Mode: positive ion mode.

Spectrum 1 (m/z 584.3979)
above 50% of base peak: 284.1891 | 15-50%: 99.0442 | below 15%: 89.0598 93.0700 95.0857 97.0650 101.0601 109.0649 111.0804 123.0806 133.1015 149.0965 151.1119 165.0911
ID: Low-mass fragments fit 151.1119 C10H15O+, 149.0965 C10H13O+, 133.1015 C10H13+, 123.0806 C8H11O+, 111.0804 C7H11O+, 109.0649 C7H9O+, 101.0601 C5H9O2+, 99.0442 C5H7O2+, 97.0650 C6H9O+, 95.0857 C7H11+, 93.0700 C7H9+, 89.0598 C4H9O2+. Observed at 9.7 min.

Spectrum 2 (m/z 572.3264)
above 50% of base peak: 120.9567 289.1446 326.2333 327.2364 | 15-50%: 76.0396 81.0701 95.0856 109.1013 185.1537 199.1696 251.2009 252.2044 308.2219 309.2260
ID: Low-mass fragments fit 109.1013 C8H13+, 95.0856 C7H11+, 81.0701 C6H9+, 76.0396 C2H6NO2+. Observed at 9.7 min.

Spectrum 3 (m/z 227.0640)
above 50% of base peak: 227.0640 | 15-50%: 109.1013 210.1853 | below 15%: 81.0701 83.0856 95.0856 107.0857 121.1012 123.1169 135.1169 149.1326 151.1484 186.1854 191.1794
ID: No confident match or formula. Observed at 9.8 min.

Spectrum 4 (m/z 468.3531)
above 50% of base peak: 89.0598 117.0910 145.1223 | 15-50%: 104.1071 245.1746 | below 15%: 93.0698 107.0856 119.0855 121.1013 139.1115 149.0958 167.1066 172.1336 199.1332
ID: Formula candidates: C23H50NO8+, score 0.61. Assuming C23H50NO8+: fragment formulas: 245.1746 C13H25O4+, 199.1332 C11H19O3+, 172.1336 C9H18NO2+, 167.1066 C10H15O2+, 149.0958 C10H13O+, 145.1223 C8H17O2+, 139.1115 C9H15O+, 121.1013 C9H13+, 119.0855 C9H11+, 117.0910 C6H13O2+, 107.0856 C8H11+, 93.0698 C7H9+, 89.0598 C4H9O2+. Observed at 9.8 min.

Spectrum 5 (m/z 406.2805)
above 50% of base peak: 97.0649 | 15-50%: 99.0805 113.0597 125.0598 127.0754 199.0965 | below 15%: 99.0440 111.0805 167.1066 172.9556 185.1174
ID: Tentative composition C20H40NO7+. Estimated probability 0.60. Observed at 9.9 min.
Peak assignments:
97.0649 C6H9O+
99.0805 C6H11O+
111.0805 C7H11O+
113.0597 C6H9O2+
125.0598 C7H9O2+
127.0754 C7H11O2+
185.1174 C10H17O3+
199.0965 C10H15O4+

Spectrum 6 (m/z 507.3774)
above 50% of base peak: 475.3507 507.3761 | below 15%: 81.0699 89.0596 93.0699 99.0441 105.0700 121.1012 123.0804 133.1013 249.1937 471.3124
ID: Ion C27H52N2NaO5+, likely [M+Na]+ of C27H52N2O5; structure open. Estimated probability 0.78. Observed at 9.9 min.
Peak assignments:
121.1012 C9H13+
133.1013 C10H13+
249.1937 C13H26N2NaO+
475.3507 C26H48N2NaO4+ (loss of CH4O)
507.3761 C27H52N2NaO5+ precursor

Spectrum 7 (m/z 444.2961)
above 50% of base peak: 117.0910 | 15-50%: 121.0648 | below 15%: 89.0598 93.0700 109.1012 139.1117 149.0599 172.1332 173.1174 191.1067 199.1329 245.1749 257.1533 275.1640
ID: Tentative composition C23H42NO7+. This spectrum alone may not be enough to confirm it. Estimated probability 0.69. Observed at 9.9 min.
Peak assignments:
89.0598 C4H9O2+
93.0700 C7H9+
109.1012 C8H13+
117.0910 C6H13O2+
121.0648 C8H9O+
172.1332 C9H18NO2+
173.1174 C9H17O3+
191.1067 C12H15O2+
199.1329 C11H19O3+
245.1749 C13H25O4+ (loss of C10H17NO3)

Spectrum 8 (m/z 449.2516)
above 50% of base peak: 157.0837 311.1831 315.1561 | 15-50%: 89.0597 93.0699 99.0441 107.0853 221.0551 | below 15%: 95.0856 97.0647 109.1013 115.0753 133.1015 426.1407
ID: Formula candidates: C23H38NaO7+, score 0.14. Low-mass fragments fit 133.1015 C10H13+, 115.0753 C6H11O2+, 109.1013 C8H13+, 107.0853 C8H11+, 99.0441 C5H7O2+, 97.0647 C6H9O+, 95.0856 C7H11+, 93.0699 C7H9+, 89.0597 C4H9O2+. Commonly read as 89.0597 (polyethylene glycol unit), though other structures fit. Observed at 9.9 min.

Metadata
MS platform: Q Exactive
Study design: Non-targeted metabolomics of dissolved organic matter extracted from seawater of a Patagonian fjord. Samples were taken at several stations and depths.
Sample metadata: run type: blank
Study: DOM - Patagonia Fjord
MassIVE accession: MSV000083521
